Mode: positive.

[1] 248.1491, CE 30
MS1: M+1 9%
74.0971;1000 101.0602;848 [C5H9O2+] 99.0445;817 [C5H7O2+] 59.0500;810 [C3H7O+] 113.0600;718 [C6H9O2+] 97.0653;673 [C6H9O+] 71.0499;665 [C4H7O+] 57.0344;571 [C3H5O+] 60.0816;506 131.0704;437 [C6H11O3+]
Assignment: Tentative composition C11H22NO5+. Confidence 0.87. Retention 11.5 min.

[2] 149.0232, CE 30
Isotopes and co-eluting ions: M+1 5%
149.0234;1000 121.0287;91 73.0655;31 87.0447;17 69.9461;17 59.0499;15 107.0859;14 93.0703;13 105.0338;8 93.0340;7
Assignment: The ion is C8H5O3+. Retention 11.5 min.

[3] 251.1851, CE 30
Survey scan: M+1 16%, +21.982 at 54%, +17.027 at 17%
59.0500;1000 [C3H7O+] 98.9846;195 117.0913;143 [C6H13O2+] 123.0808;76 [C8H11O+] 57.0343;74 [C3H5O+] 95.0860;35 149.0235;33 111.0444;32 125.0599;29
Assignment: [M+H]+ of C12H26O5; a weak lead is Tetrapropylene glycol, CC(O)COC(C)COC(C)COC(C)CO or something close to it. Class: Organooxygen compounds. Confidence 0.51. Retention 11.6 min.
Ranked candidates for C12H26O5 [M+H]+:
Tetrapropylene glycol, CC(O)COC(C)COC(C)COC(C)CO (32%)
CC(O)COCC(C)OC(C)COCC(C)O (7%)
1-[2-[2-(2-hydroxypropoxy)propoxy]propoxy]propan-2-ol, CC(O)COCC(C)OCC(C)OCC(C)O (6%)
3-[3-[3-(3-hydroxypropoxy)propoxy]propoxy]propan-1-ol, OCCCOCCCOCCCOCCCO (4%)
none of these (51%)

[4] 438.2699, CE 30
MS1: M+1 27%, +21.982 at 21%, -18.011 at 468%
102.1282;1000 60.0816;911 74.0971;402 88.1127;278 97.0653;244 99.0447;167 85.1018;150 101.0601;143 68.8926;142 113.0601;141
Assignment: Small ions: 113.0601 C6H9O2+, 102.1282 C6H16N+, 101.0601 C5H9O2+, 99.0447 C5H7O2+, 97.0653 C6H9O+, 88.1127 C5H14N+, 85.1018 C6H13+, 74.0971 C4H12N+. Retention 11.6 min.

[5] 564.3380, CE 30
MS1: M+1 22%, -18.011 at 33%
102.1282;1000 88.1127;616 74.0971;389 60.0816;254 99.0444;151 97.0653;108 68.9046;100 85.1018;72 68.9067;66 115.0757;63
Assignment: Ranked ion formulas (unconfirmed): C27H50NO11+ (75% of fragment height). Assuming C27H50NO11+: main product ions: 115.0757 C6H11O2+, 99.0444 C5H7O2+, 97.0653 C6H9O+, 85.1018 C6H13+. Retention 11.7 min.

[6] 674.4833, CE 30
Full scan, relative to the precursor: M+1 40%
227.1278;1000 [C12H19O4+] 213.1122;964 [C11H17O4+] 189.1122;741 [C9H17O4+] 175.0966;558 [C8H15O4+] 383.2063;506 401.2173;341 [C20H33O8+] 125.0963;340 [C8H13O+] 83.0862;276 [C6H11+] 483.3684;266 [C28H51O6+] 469.3530;223 [C27H49O6+]
Assignment: Tentative composition C36H68NO10+. Retention 11.9 min.

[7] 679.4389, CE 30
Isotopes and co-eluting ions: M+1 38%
679.4389;1000 [C36H64NaO10+ precursor] 505.3495;233 [C28H50NaO6+] 423.1990;228 [C20H32NaO8+] 491.3343;206 [C27H48NaO6+] 211.0939;155 [C9H16NaO4+] 197.0784;139 [C8H14NaO4+] 213.1123;58 [C11H17O4+] 227.1280;54 [C12H19O4+] 123.0420;46 [C5H8NaO2+] 102.1283;27
Assignment: Tentative composition C36H64NaO10+. Retention 11.9 min.

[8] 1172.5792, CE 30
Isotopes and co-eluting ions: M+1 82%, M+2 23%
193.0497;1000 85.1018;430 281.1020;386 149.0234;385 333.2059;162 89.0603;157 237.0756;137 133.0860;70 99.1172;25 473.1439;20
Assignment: Small ions: 133.0860 C6H13O3+, 89.0603 C4H9O2+, 85.1018 C6H13+. Retention 11.9 min.

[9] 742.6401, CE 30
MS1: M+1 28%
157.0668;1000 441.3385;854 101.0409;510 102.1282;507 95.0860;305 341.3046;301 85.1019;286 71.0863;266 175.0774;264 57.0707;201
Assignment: Small ions: 102.1282 C6H16N+, 95.0860 C7H11+, 85.1019 C6H13+. Retention 11.9 min.

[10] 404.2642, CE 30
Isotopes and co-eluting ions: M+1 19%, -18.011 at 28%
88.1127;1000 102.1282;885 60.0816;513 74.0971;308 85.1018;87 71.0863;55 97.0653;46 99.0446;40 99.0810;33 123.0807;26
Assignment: Small ions: 102.1282 C6H16N+, 88.1127 C5H14N+, 85.1018 C6H13+, 74.0971 C4H12N+, 71.0863 C5H11+. Retention 12.0 min.

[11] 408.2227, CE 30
102.1282;1000 88.1126;252 97.0653;217 [C6H9O+] 74.0971;178 60.0816;124 99.0445;123 [C5H7O2+] 101.0602;99 [C5H9O2+] 85.1018;87 [C6H13+] 113.0601;83 [C6H9O2+] 115.0757;76 [C6H11O2+]
Assignment: Tentative composition C18H34NO9+. Confidence 0.78. The spectrum may be mixed. Retention 12.0 min.

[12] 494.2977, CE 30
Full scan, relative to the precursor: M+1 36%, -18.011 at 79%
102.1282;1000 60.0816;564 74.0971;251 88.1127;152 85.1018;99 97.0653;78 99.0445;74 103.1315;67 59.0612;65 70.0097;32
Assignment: Small ions: 102.1282 C6H16N+, 99.0445 C5H7O2+, 97.0653 C6H9O+, 88.1127 C5H14N+, 85.1018 C6H13+, 74.0971 C4H12N+. Retention 12.2 min.

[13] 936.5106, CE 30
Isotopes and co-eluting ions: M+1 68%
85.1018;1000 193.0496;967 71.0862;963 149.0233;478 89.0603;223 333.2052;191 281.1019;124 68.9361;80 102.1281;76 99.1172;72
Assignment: Small ions: 102.1281 C6H16N+, 99.1172 C7H15+, 89.0603 C4H9O2+, 85.1018 C6H13+, 71.0862 C5H11+. Retention 12.2 min.

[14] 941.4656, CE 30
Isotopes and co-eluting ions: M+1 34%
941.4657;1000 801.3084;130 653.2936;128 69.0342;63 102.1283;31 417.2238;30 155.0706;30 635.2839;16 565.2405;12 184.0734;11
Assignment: Small ions: 155.0706 C8H11O3+, 102.1283 C6H16N+, 69.0342 C4H5O+. Retention 12.2 min.

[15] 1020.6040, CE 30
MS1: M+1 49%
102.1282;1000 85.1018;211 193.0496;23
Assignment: Small ions: 102.1282 C6H16N+, 85.1018 C6H13+. Retention 12.3 min.

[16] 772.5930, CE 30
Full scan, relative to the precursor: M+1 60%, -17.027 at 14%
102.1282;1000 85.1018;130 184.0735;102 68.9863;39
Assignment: Small ions: 102.1282 C6H16N+, 85.1018 C6H13+. Retention 12.3 min.

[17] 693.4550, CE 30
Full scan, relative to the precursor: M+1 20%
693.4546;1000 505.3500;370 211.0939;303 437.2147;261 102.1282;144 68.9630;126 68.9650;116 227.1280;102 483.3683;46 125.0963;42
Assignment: Small ions: 125.0963 C8H13O+, 102.1282 C6H16N+. Retention 12.3 min.

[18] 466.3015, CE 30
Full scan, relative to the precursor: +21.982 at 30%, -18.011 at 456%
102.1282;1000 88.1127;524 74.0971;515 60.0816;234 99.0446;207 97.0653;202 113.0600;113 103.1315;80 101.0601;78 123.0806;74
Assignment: Ranked ion formulas (unconfirmed): C22H44NO9+ (87% of fragment height). Assuming C22H44NO9+: assigned ions: 123.0806 C8H11O+, 113.0600 C6H9O2+, 101.0601 C5H9O2+, 99.0446 C5H7O2+, 97.0653 C6H9O+. Retention 12.3 min.

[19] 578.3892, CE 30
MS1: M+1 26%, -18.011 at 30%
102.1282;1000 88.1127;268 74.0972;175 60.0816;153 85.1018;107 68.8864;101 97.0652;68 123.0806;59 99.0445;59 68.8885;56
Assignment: Small ions: 123.0806 C8H11O+, 102.1282 C6H16N+, 99.0445 C5H7O2+, 97.0652 C6H9O+, 88.1127 C5H14N+, 85.1018 C6H13+, 74.0972 C4H12N+. Ranked ion formulas (unconfirmed): C29H56NO10+ (60% of fragment height). Retention 12.4 min.

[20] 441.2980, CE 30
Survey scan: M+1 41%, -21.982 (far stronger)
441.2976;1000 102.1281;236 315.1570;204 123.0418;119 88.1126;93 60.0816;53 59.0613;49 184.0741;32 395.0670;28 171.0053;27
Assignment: The ion is C26H42NaO4+. Another ion of the same compound would help confirm this. Retention 12.6 min.

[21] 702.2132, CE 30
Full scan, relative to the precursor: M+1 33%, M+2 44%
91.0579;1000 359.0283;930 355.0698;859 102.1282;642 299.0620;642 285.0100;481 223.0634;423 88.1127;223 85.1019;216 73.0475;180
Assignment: Reads as siloxane background ion. Confidence 0.95. Retention 12.6 min.

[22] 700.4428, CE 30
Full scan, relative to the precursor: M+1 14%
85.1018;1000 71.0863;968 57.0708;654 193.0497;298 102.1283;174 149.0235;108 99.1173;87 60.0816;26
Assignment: Small ions: 102.1283 C6H16N+, 99.1173 C7H15+, 85.1018 C6H13+, 71.0863 C5H11+. Retention 12.7 min.

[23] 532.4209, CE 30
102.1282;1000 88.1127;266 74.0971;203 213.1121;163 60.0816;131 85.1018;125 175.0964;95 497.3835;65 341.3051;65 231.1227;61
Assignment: Ranked ion formulas (unconfirmed): C29H58NO7+ (83% of fragment height). Assuming C29H58NO7+: peaks explained: 497.3835 C29H53O6+, 341.3051 C21H41O3+, 231.1227 C11H19O5+, 213.1121 C11H17O4+, 175.0964 C8H15O4+, 85.1018 C6H13+. The spectrum may be mixed. Retention 12.8 min.

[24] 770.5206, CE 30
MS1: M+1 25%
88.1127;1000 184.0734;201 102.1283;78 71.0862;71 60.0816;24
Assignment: Small ions: 102.1283 C6H16N+, 88.1127 C5H14N+, 71.0862 C5H11+. Retention 12.8 min.

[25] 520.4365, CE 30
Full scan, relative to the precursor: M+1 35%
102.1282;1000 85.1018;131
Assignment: Ranked ion formulas (unconfirmed): C32H58NO4+ (87% of fragment height). Assuming C32H58NO4+: peaks explained: 102.1282 C6H16N+, 85.1018 C6H13+. Retention 12.9 min.

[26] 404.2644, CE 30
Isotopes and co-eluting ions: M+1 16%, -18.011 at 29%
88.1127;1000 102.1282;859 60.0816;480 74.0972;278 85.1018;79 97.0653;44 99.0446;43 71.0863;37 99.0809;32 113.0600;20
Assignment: Small ions: 102.1282 C6H16N+, 88.1127 C5H14N+, 85.1018 C6H13+, 74.0972 C4H12N+. Retention 12.9 min.

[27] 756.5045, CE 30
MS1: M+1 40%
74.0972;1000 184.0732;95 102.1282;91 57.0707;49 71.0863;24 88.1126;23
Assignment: Ranked ion formulas (unconfirmed): C44H70NO9+ (64% of fragment height). If right, neutral C44H69NO9, [M+H]+. Assuming C44H70NO9+: peaks explained: 102.1282 C6H16N+, 74.0972 C4H12N+, 57.0707 C4H9+. Retention 12.9 min.

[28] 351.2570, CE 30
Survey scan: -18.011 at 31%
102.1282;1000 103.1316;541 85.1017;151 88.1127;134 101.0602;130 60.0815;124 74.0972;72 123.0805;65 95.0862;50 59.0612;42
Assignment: Tentative composition C17H36NO6+. What was isolated is the M+1 isotope of that ion. Confidence 0.72. Retention 12.9 min.

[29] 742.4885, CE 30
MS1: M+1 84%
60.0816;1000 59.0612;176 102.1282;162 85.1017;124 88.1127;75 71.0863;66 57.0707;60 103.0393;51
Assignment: Small ions: 103.0393 C4H7O3+, 102.1282 C6H16N+, 88.1127 C5H14N+, 85.1017 C6H13+. Retention 12.9 min.

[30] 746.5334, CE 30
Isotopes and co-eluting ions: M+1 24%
184.0734;1000 [C5H15NO4P+] 86.0971;56 [C5H12N+] 102.1282;50 [C6H16N+] 68.8928;45 68.8948;21
Assignment: A weak lead: PC 32:2;O, C40H76NO9P, [M+H]+. Confidence 0.68. Retention 12.9 min.

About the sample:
Source: Homo sapiens
Acquired on: Thermo Q Exactive Orbitrap
Strain: MiaPaCa-2
Extract: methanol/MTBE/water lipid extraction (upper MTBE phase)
Material: pancreatic cancer cells
This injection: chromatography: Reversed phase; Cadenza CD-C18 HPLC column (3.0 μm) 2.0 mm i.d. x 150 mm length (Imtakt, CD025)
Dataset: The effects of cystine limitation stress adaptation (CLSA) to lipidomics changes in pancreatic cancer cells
